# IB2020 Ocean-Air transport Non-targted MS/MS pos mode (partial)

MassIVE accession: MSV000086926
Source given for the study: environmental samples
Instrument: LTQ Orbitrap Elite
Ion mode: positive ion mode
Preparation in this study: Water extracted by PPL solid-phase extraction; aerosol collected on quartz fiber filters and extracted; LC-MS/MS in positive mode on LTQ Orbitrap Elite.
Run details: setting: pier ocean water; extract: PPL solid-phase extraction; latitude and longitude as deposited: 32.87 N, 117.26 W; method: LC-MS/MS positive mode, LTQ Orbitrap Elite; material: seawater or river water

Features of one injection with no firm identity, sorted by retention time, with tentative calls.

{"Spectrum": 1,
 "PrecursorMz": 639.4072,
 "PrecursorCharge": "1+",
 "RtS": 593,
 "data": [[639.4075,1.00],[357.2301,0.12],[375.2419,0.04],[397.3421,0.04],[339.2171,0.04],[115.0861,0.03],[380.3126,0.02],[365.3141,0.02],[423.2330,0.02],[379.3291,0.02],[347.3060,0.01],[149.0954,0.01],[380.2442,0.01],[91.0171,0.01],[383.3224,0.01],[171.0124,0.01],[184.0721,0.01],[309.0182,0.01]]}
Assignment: Composition C33H60NaO10+; not identified further. This ion alone may not settle the call.

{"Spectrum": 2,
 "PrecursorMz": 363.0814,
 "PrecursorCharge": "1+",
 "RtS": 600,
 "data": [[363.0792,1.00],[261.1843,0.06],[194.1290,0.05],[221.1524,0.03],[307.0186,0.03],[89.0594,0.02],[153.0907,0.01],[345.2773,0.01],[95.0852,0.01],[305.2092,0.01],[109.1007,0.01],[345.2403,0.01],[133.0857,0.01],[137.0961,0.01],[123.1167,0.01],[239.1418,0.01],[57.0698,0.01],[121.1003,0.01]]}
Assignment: Precursor loses C4H8 to 307.0186. Fragments with one fitting formula: 153.0907 C9H13O2+, 133.0857 C6H13O3+, 123.1167 C9H15+, 121.1003 C9H13+, 109.1007 C8H13+, 95.0852 C7H11+, 89.0594 C4H9O2+, 57.0698 C4H9+. Commonly read as 133.0857 (polyethylene glycol unit), 89.0594 (polyethylene glycol unit), though other structures fit.

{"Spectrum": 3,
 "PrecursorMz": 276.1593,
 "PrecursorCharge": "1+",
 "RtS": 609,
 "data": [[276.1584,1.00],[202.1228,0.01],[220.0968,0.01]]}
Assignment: Ion C16H22NO3+, likely [M+H]+ of C16H21NO3; structure open.
Fragment ions: 202.1228 = C13H16NO+ (C3H6O2 lost); 220.0968 = C12H14NO3+ (C4H8 lost); 276.1584 = C16H22NO3+ (precursor)

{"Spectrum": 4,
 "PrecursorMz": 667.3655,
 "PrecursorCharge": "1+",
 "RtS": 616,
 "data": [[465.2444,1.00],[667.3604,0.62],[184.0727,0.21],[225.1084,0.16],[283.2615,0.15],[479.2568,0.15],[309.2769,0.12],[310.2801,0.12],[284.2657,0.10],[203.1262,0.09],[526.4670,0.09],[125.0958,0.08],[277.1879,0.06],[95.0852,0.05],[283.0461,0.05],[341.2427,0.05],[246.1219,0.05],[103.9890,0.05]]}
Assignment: Ion C33H56NaO12+, likely [M+Na]+ of C33H56O12; structure open. Class: Glycerolipids.
Fragment ions: 95.0852 = C7H11+; 125.0958 = C8H13O+; 184.0727 = C9H12O4+•; 203.1262 = C10H19O4+; 225.1084 = C10H18NaO4+; 283.2615 = C18H35O2+; 309.2769 = C20H37O2+; 465.2444 = C23H38NaO8+; 667.3604 = C33H56NaO12+ (precursor)
Structure candidates for C33H56O12 [M+Na]+, most likely first: COC(=O)CCCCCCCC(=O)OCC(COC(=O)CCCCCCCC(=O)OC)OC(=O)CCCCCCCC(=O)OC (in silico) (0.18); other (0.82)

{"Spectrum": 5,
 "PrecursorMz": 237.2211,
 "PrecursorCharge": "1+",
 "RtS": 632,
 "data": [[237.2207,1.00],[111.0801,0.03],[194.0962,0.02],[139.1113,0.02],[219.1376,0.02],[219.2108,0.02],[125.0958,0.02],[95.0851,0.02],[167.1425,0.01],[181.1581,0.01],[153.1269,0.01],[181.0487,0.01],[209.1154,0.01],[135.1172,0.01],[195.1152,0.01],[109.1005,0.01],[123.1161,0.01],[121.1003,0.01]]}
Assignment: Ion C16H29O+, likely [M+H]+ of C16H28O; structure open.
Fragment ions: 95.0851 = C7H11+; 109.1005 = C8H13+; 111.0801 = C7H11O+; 121.1003 = C9H13+; 123.1161 = C9H15+; 125.0958 = C8H13O+; 135.1172 = C10H15+; 139.1113 = C9H15O+ (C7H14 lost); 153.1269 = C10H17O+ (C6H12 lost); 167.1425 = C11H19O+ (C5H10 lost); 181.1581 = C12H21O+ (C4H8 lost); 219.2108 = C16H27+ (H2O lost); 237.2207 = C16H29O+ (precursor)

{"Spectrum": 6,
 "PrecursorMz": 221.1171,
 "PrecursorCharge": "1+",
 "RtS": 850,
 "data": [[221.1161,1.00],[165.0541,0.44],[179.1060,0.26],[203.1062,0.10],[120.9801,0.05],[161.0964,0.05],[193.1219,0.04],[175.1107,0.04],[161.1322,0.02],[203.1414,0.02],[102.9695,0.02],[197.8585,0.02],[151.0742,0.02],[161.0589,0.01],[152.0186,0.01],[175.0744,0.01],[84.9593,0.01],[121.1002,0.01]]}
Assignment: Ion C13H17O3+, likely [M+H]+ of C13H16O3; structure open.
Fragment ions: 161.0964 = C11H13O+ (C2H4O2 lost); 165.0541 = C9H9O3+ (C4H8 lost); 175.1107 = C12H15O+ (CH2O2 lost); 179.1060 = C11H15O2+ (C2H2O lost); 193.1219 = C12H17O2+ (CO lost); 203.1062 = C13H15O2+ (H2O lost); 221.1161 = C13H17O3+ (precursor)

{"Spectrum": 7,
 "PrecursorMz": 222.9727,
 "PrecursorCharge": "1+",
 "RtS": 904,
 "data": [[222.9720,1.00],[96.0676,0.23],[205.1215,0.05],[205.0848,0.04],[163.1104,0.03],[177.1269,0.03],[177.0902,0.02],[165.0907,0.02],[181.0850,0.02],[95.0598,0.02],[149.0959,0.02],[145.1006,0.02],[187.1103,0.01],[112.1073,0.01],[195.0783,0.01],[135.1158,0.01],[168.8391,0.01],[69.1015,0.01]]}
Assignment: Unassigned.

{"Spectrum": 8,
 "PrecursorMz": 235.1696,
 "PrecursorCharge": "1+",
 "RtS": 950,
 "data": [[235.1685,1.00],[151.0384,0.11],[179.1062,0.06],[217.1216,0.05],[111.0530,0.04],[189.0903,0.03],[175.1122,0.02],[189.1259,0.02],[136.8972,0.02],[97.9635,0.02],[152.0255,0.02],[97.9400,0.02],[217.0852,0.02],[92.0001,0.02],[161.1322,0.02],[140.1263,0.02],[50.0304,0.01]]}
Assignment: Best ion formula, uncertain: C15H23O2+. A better scan would help confirm this.
